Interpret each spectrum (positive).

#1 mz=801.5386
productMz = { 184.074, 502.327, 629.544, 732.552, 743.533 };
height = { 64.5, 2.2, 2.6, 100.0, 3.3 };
Ion formula probably C42H78N2O10P+. Retention time: 361 s.

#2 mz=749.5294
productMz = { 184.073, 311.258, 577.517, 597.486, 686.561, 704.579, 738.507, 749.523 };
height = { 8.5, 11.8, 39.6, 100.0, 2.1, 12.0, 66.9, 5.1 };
ann = ["", "C19H35O3+", "C37H69O4+", "", "", "", "", ""]
Ion formula probably C40H78O10P+. Class: Glycerophospholipids. Retention time: 350 s.

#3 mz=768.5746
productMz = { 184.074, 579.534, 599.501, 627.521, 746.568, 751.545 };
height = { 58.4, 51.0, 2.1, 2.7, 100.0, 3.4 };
ann = ["C5H15NO4P+", "C37H71O4+", "", "", "", ""]
Ion formula probably C40H83NO10P+. Retention time: 380 s.

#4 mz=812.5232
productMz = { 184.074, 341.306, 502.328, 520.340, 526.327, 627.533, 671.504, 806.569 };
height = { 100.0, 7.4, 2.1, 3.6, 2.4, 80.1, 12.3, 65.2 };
ann = ["C5H15NO4P+", "C21H41O3+", "", "", "", "C41H71O4+", "C45H67O4+", ""]
Ion formula probably C47H75NO8P+. This scan alone may not settle the call. Retention time: 351 s.

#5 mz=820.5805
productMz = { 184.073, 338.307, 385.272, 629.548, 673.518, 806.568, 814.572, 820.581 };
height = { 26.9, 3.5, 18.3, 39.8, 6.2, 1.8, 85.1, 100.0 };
Ion formula probably C47H83NO8P+. Retention time: 367 s.

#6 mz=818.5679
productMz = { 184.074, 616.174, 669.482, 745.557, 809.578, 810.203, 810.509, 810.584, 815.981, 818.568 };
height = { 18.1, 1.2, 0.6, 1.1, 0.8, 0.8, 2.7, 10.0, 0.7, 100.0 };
ann = ["C5H15NO4P+", "", "", "C45H78O6P+ (loss of C2H3NO2)", "", "", "", "", "", "C47H81NO8P+ (precursor)"]
Ion formula probably C47H81NO8P+. Retention time: 356 s.

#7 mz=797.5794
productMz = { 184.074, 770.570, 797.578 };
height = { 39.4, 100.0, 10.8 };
ann = ["C5H15NO4P+", "C43H81NO8P+ (loss of HCN)", "C44H82N2O8P+ (precursor)"]
Ion formula probably C44H82N2O8P+. Class: Glycerophospholipids. Retention time: 364 s.

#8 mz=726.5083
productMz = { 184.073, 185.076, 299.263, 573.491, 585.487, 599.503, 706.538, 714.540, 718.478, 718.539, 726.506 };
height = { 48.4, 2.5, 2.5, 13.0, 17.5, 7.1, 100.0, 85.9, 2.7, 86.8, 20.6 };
The ion is C40H73NO8P+. This scan alone may not settle the call. Some main peaks are unassigned, so the spectrum may be mixed. Retention time: 363 s.

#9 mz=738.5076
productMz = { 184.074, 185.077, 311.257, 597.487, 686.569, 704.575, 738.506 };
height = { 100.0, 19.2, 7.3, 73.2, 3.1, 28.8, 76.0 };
The ion is C41H73NO8P+. Retention time: 350 s.

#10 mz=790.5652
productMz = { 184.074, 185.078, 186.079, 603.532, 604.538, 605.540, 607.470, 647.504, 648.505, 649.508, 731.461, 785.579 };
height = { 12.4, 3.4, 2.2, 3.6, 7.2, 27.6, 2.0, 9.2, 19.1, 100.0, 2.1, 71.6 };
Tentatively the lipid PC O-36:4 (C44H82NO7P, [M+Na]+). Another ion of the same compound would help confirm this. Retention time: 355 s.

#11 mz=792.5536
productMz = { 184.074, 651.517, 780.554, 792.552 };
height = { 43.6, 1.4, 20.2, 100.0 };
ann = ["C5H15NO4P+", "", "", "C45H79NO8P+ (precursor)"]
Ion formula probably C45H79NO8P+. Class: Glycerophospholipids. Retention time: 351 s.

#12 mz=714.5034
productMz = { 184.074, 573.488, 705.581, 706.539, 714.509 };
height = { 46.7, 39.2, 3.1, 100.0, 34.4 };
Ion formula probably C39H73NO8P+. This scan alone may not settle the call. Retention time: 353 s.

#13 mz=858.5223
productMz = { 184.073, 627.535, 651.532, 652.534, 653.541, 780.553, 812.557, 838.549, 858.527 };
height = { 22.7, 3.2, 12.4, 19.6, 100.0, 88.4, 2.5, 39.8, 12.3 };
The ion is C46H78NNaO10P+. Another ion of the same compound would help confirm this. Retention time: 351 s.

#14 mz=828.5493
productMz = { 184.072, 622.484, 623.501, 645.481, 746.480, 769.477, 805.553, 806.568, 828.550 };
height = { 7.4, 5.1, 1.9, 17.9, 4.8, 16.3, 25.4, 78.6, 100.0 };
Ion formula probably C46H80NNaO8P+. Retention time: 369 s.

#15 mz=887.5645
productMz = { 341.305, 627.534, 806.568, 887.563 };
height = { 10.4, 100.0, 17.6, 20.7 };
ann = ["C21H41O3+", "C41H71O4+", "", "C47H84O13P+ (precursor)"]
Tentatively the lipid PI 38:4 (C47H83O13P, [M+H]+). Retention time: 352 s.

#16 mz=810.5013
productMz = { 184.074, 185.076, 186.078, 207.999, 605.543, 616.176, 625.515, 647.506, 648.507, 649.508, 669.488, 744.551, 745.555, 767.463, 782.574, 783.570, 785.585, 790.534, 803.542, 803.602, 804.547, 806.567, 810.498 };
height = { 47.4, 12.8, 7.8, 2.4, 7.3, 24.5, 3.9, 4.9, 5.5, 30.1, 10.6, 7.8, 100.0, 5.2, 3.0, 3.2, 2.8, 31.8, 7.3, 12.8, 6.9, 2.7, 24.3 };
Ion formula probably C45H74NNaO8P+. Another ion of the same compound would help confirm this. Retention time: 356 s.

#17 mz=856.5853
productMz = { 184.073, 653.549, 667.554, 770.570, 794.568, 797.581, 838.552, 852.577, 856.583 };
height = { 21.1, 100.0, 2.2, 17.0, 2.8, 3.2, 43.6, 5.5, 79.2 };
Ion formula probably C50H83NO8P+. This scan alone may not settle the call. Retention time: 364 s.

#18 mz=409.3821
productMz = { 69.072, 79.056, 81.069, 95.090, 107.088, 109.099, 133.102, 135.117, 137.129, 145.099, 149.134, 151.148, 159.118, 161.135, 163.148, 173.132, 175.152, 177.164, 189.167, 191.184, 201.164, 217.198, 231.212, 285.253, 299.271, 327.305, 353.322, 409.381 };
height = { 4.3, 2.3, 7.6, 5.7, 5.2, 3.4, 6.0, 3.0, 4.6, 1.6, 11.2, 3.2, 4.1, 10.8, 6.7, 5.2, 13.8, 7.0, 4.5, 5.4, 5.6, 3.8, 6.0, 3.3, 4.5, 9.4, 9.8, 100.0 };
Ion formula probably C30H49+. Retention time: 362 s.

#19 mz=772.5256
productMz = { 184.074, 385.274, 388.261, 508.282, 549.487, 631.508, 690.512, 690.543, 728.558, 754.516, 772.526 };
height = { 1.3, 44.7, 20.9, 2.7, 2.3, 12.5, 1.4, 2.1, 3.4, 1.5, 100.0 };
ann = ["", "C25H37O3+", "C20H39NO4P+", "C27H43NO6P+", "C35H65O4+", "C43H67O3+", "", "", "", "", "C45H75NO7P+ (precursor)"]
Probably PE O-40:9, C45H74NO7P, as [M+H]+. Retention time: 373 s.

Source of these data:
Sample origin: Rattus norvegicus
Preparation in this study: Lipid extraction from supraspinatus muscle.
Study design: Rats received bilateral rotator cuff tears of the supraspinatus muscle. Muscle lipidomes were profiled at 0, 10, 30 and 60 days after surgery to follow changes over time.
Run details: health: rotator cuff tear; material: supraspinatus muscle; time: 10 days after surgery; setting: right shoulder
Dataset: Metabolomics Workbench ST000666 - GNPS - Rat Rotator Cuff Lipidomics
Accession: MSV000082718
